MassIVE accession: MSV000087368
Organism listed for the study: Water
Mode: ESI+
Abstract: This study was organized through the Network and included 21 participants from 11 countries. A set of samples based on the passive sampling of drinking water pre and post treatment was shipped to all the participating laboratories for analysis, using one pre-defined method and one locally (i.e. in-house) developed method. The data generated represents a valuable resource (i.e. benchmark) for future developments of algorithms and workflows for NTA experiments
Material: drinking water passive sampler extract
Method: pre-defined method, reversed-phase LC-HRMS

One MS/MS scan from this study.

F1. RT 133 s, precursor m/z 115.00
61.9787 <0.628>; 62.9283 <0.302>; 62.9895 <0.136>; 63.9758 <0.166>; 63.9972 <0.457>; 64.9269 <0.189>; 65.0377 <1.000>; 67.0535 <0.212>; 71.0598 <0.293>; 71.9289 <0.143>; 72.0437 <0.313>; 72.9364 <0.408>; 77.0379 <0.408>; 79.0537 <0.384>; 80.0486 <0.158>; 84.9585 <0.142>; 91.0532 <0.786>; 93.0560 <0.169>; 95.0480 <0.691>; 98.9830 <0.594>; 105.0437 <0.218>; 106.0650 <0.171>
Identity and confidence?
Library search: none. No formula scored well.
